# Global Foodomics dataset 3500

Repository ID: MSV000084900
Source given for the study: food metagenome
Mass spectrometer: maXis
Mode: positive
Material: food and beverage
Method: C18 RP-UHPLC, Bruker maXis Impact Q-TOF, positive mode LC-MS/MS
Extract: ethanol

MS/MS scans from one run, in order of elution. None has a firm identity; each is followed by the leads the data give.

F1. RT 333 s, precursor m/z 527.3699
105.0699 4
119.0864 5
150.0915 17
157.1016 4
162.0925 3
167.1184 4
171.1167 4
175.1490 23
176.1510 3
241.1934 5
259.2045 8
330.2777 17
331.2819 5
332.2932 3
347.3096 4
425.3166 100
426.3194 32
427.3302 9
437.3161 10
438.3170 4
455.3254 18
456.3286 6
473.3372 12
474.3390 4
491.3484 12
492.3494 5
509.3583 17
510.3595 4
Likely formula C28H50N2O7 ([M+H]+, ion C28H51N2O7+). Confidence 0.85.
Assigned peaks: 105.0699 C8H9+ | 119.0864 C9H11+ | 150.0915 C9H12NO+ | 167.1184 C9H15N2O+ | 175.1490 C13H19+ | 425.3166 C27H41N2O2+ | 437.3161 C28H41N2O2+ | 455.3254 C25H45NO6+• | 473.3372 C28H45N2O4+ | 491.3484 C28H47N2O5+ | 509.3583 C28H49N2O6+

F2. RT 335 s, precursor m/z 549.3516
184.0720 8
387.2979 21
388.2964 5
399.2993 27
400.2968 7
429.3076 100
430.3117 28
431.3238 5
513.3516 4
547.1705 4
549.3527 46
Likely formula C28H50N2O7 ([M+Na]+, ion C28H50N2NaO7+). This ion alone may not settle the call. Confidence 0.80.
Assigned peaks: 387.2979 C22H40N2NaO2+ | 399.2993 C23H40N2NaO2+ | 431.3238 C24H44N2NaO3+ | 549.3527 C28H50N2NaO7+ precursor

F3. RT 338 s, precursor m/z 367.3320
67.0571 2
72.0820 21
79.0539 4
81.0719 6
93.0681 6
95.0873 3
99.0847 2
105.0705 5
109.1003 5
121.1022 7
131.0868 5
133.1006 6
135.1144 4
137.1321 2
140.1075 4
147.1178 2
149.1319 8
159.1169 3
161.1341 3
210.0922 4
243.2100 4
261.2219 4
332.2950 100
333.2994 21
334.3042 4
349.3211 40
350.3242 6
Likely formula C22H42N2O2 ([M+H]+, ion C22H43N2O2+). This scan alone may not settle the call. Confidence 0.79.
Assigned peaks: 79.0539 C6H7+ | 105.0705 C8H9+ | 121.1022 C9H13+ | 131.0868 C10H11+ | 133.1006 C10H13+ | 149.1319 C11H17+ | 332.2950 C22H38NO+ | 349.3211 C22H41N2O+

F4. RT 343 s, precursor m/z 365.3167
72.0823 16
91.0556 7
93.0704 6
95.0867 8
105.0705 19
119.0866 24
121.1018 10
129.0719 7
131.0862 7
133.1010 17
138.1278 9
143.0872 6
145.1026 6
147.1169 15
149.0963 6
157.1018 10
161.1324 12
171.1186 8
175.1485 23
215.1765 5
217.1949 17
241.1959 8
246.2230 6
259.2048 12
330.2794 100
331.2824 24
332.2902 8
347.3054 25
Tentatively the lipid FA 18:3;O amide of putrescine (C22H40N2O2, [M+H]+). Confidence 0.87.
Assigned peaks: 93.0704 C7H9+ | 95.0867 C7H11+ | 105.0705 C8H9+ | 119.0866 C9H11+ | 121.1018 C9H13+ | 131.0862 C10H11+ | 133.1010 C10H13+ | 138.1278 C9H16N+ | 147.1169 C11H15+ | 149.0963 C10H13O+ | 157.1018 C12H13+ | 161.1324 C12H17+ | 175.1485 C13H19+ | 215.1765 C11H23N2O2+ | 217.1949 C16H25+ | 246.2230 C17H28N+ | 330.2794 C22H36NO+ | 347.3054 C22H39N2O+

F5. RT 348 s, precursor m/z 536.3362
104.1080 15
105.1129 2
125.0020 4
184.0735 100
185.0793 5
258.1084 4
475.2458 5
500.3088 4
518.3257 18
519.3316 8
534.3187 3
Likely formula C26H50NO8P ([M+H]+, ion C26H51NO8P+). Class: Glycerophospholipids. Confidence 0.80.
Assigned peaks: 104.1080 C5H14NO+ | 184.0735 C5H15NO4P+ | 518.3257 C26H49NO7P+

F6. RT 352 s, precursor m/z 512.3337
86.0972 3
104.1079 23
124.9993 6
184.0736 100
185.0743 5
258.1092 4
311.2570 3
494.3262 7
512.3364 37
Tentatively the lipid LPC 16:0;O (C24H50NO8P, [M+H]+). Confidence 0.99.
Assigned peaks: 104.1079 C5H14NO+ | 124.9993 C2H6O4P+ | 184.0736 C5H15NO4P+ | 494.3262 C24H49NO7P+ | 512.3364 C24H51NO8P+ precursor

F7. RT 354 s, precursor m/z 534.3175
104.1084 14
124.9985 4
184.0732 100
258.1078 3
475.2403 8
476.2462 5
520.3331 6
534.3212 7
Tentatively the lipid PC 18:2 (C26H48NO8P, [M+H]+). This scan alone may not settle the call. Confidence 0.55.
Assigned peaks: 184.0732 C5H15NO4P+ | 534.3212 C26H49NO8P+ precursor

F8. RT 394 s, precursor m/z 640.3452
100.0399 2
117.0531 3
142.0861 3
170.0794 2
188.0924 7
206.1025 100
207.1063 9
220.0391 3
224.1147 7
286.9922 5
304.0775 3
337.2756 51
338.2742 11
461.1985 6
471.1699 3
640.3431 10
[M+H]+ of C29H54NO12P; a weak lead is CCCCCC=CCC=CCCCCCCCC(=O)OCC(O)COP(=O)(O)OCCNCC1(O)OCC(O)C(O)C1O or something close to it. This scan alone may not settle the call. Confidence 0.51.
Structure candidates for C29H54NO12P [M+H]+, most likely first: CCCCCC=CCC=CCCCCCCCC(=O)OCC(O)COP(=O)(O)OCCNCC1(O)OCC(O)C(O)C1O: 0.40 | CCCCCC=CCC=CCCCCCCCC(=O)OC(CO)COP(=O)(O)OCCNCC1(O)OCC(O)C(O)C1O: 0.25 | Hexosyl LPE 18:2, CCCCCC=CCC=CCCCCCCCC(=O)OC(CO)COP(=O)(O)OCCNC1OC(CO)C(O)C(O)C1O: 0.05 | none of these: 0.30
Assigned peaks: 188.0924 C8H14NO4+ | 206.1025 C8H16NO5+ | 337.2756 C21H37O3+ | 640.3431 C29H55NO12P+ precursor

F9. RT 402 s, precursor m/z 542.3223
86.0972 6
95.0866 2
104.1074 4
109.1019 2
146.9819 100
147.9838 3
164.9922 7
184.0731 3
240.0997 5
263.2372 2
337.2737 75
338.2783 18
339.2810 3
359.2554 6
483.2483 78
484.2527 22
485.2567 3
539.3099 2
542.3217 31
Likely formula C26H50NO7P ([M+Na]+, ion C26H50NNaO7P+). Confidence 1.00.
Assigned peaks: 86.0972 C5H12N+ | 104.1074 C5H14NO+ | 146.9819 C2H5NaO4P+ | 164.9922 C2H7NaO5P+ | 337.2737 C21H37O3+ | 359.2554 C21H36NaO3+ | 483.2483 C23H41NaO7P+ | 542.3217 C26H50NNaO7P+ precursor

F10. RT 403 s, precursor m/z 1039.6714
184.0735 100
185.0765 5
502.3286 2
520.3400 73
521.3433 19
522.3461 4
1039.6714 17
Best ion formula, uncertain: C52H101N2O14P2+. Confidence 0.78.
Assigned peaks: 184.0735 C5H15NO4P+ | 1039.6714 C52H101N2O14P2+ precursor

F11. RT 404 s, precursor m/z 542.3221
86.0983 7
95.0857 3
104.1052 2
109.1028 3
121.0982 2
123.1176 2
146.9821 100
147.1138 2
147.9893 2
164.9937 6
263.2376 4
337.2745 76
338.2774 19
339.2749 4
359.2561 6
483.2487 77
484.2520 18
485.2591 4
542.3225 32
Likely formula C26H50NO7P ([M+Na]+, ion C26H50NNaO7P+). Class: Glycerophospholipids. Confidence 1.00.
Assigned peaks: 146.9821 C2H5NaO4P+ | 164.9937 C2H7NaO5P+ | 337.2745 C21H37O3+ | 359.2561 C21H36NaO3+ | 483.2487 C23H41NaO7P+ | 542.3225 C26H50NNaO7P+ precursor

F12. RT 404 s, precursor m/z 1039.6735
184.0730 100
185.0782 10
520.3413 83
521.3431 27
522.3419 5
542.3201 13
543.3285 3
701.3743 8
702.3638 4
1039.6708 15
Best ion formula, uncertain: C52H101N2O14P2+.

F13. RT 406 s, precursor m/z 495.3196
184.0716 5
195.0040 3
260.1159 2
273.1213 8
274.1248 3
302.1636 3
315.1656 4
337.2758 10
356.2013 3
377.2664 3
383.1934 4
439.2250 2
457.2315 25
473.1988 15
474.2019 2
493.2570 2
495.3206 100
Composition C23H48N2O7P+; not identified further. This ion alone may not settle the call.

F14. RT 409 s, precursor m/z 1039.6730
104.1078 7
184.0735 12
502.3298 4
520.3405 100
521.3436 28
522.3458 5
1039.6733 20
Best ion formula, uncertain: C52H101N2O14P2+. Some main peaks are unassigned, so the spectrum may be mixed.

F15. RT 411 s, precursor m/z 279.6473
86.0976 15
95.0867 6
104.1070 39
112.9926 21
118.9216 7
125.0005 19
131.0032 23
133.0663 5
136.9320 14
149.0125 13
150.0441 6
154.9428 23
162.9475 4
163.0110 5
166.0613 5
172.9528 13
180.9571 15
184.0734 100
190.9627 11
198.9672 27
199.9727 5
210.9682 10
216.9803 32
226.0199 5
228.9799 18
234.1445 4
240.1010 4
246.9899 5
Reads as inorganic or metal-containing ion. This scan alone may not settle the call. Confidence 0.74.
